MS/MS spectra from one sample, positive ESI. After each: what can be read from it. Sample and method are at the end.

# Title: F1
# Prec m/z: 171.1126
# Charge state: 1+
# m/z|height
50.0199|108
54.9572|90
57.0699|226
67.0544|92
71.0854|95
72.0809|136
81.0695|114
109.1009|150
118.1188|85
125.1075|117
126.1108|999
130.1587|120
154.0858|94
Tentative composition C8H15N2O2+. Much of the strong signal is not assigned to this ion. It comes off at 3.8 min. CE 40.

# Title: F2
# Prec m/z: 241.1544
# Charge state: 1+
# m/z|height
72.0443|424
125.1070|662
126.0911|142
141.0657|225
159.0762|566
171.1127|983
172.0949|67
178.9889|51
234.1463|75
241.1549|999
Tentative composition C12H21N2O3+. This scan alone may not settle the call. Confidence 0.89. It comes off at 3.9 min. CE 40.
Peak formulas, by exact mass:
241.1549 C12H21N2O3+ precursor
171.1127 C8H15N2O2+
159.0762 C6H11N2O3+
141.0657 C6H9N2O2+
126.0911 C7H12NO+
125.1070 C7H13N2+
72.0443 C3H6NO+

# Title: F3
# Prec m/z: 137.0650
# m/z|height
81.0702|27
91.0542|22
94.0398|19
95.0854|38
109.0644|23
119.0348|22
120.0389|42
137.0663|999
The ion is C5H6N5+. What was isolated is the M+1 isotope of that ion. The spectrum may be mixed. It comes off at 3.9 min. CE 40.

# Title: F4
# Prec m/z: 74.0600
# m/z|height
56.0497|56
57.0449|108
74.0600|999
Ion C3H8NO+, likely [M+H]+ of C3H7NO; structure open. The spectrum may be mixed. It comes off at 3.9 min. CE 40.

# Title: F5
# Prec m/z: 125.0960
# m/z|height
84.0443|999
The ion is C8H13O+. Another ion of the same compound would help confirm this. The spectrum may be mixed. It comes off at 3.9 min. CE 40.

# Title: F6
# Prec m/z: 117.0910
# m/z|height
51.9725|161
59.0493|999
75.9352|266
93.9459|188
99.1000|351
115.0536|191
The ion is C6H13O2+. It comes off at 3.9 min. CE 40.

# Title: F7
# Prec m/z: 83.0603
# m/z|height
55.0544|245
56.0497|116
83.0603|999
Ion C4H7N2+, likely [M+H]+ of C4H6N2; structure open. It comes off at 3.9 min. CE 40.

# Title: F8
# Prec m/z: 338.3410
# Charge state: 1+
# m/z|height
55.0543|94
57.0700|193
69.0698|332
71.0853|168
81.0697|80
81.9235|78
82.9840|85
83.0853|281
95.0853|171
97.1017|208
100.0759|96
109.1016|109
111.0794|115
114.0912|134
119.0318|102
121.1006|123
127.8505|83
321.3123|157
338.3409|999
Probably FA 22:1 amide, C22H43NO, as [M+H]+. Confidence 0.84. It comes off at 3.9 min. CE 40.
Peak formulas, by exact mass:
338.3409 C22H44NO+ precursor
121.1006 C9H13+
114.0912 C6H12NO+
111.0794 C7H11O+
109.1016 C8H13+
100.0759 C5H10NO+
97.1017 C7H13+
95.0853 C7H11+
83.0853 C6H11+
81.0697 C6H9+
71.0853 C5H11+
69.0698 C5H9+
57.0700 C4H9+
55.0543 C4H7+

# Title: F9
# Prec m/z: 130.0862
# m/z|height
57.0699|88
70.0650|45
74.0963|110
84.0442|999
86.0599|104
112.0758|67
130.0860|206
Ion C6H12NO2+, likely [M+H]+ of C6H11NO2; structure open. Likely class: Carboxylic acids and derivatives. Confidence 0.88. The spectrum may be mixed. It comes off at 3.9 min. CE 40.
Peak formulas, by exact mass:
130.0860 C6H12NO2+ precursor
112.0758 C6H10NO+
86.0599 C4H8NO+
84.0442 C4H6NO+
74.0963 C4H12N+
70.0650 C4H8N+
57.0699 C4H9+
Ranked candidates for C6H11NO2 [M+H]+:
Pipecolic acid, O=C(O)C1CCCCN1 0.31
something else 0.69

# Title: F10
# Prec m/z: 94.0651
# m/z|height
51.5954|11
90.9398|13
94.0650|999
Tentative composition C6H8N+. Another ion of the same compound would help confirm this. It comes off at 3.9 min. CE 40.

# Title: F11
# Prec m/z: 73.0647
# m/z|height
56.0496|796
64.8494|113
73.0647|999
The ion is C4H9O+. This scan alone may not settle the call. It comes off at 3.9 min. CE 40.

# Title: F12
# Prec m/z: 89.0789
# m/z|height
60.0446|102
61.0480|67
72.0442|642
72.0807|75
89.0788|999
Ion C4H10NO+, likely [M+H]+ of C4H9NO; structure open. What was isolated is the M+1 isotope of that ion. Confidence 0.93. The spectrum may be mixed. It comes off at 3.9 min. CE 40.

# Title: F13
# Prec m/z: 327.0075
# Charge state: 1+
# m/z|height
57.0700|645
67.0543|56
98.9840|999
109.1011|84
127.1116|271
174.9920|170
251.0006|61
Tentative composition C9H19Cl3O4P+. Confidence 0.62. The spectrum may be mixed. It comes off at 3.9 min. CE 40.
Peak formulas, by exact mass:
127.1116 C8H15O+
109.1011 C8H13+
67.0543 C5H7+
57.0700 C4H9+

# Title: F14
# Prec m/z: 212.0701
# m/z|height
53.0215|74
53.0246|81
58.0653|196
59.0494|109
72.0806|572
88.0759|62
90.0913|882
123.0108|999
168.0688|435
Small ions: 90.0913 C4H12NO+, 88.0759 C4H10NO+, 72.0806 C4H10N+, 59.0494 C3H7O+, 58.0653 C3H8N+. Formula: undetermined. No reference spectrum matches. The spectrum may be mixed. It comes off at 3.9 min. CE 40.

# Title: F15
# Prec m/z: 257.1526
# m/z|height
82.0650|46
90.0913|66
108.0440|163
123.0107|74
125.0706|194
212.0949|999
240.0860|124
Mass differences fit C2H7N to 212.0949. Small ions: 90.0913 C4H12NO+. Formula: undetermined. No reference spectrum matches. It comes off at 3.9 min. CE 40.

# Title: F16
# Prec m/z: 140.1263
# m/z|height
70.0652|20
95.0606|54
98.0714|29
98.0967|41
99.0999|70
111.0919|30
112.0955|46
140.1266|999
The ion is C8H15N2+. What was isolated is the M+1 isotope of that ion. Confidence 0.98. It comes off at 3.9 min. CE 40.

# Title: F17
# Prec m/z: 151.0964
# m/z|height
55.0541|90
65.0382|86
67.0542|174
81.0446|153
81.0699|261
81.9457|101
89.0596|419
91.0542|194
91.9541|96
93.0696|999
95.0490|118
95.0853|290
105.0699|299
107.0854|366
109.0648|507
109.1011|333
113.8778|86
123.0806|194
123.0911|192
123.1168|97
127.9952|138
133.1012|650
Ion C6H15O4+, likely [M+H]+ of C6H14O4; structure open. Much of the strong signal is not assigned to this ion. The spectrum may be mixed. It comes off at 3.9 min. CE 40.

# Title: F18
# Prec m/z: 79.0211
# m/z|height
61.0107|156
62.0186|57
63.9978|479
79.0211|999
Likely Dimethyl sulfoxide, C[S+](C)[O-] or a close isomer (C2H6OS, [M+H]+). Confidence 0.87. It comes off at 3.9 min. CE 40.
Peak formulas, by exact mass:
79.0211 C2H7OS+ precursor
61.0107 C2H5S+
Ranked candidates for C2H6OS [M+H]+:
Dimethyl sulfoxide, C[S+](C)[O-] 0.45
something else 0.55

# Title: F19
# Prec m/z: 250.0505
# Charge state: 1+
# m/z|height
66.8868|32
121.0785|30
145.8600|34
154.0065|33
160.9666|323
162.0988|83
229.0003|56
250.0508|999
Tentative composition C7H17KNO4S+. Another ion of the same compound would help confirm this. Confidence 0.67. It comes off at 4.0 min. CE 40.
Peak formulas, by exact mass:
250.0508 C7H17KNO4S+ precursor
160.9666 C3H6KO3S+

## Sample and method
Mass spectrometer: Thermo Q Exactive HF-X Orbitrap
Run type: pooled QC
Method: data-dependent MS/MS, positive mode
Sample: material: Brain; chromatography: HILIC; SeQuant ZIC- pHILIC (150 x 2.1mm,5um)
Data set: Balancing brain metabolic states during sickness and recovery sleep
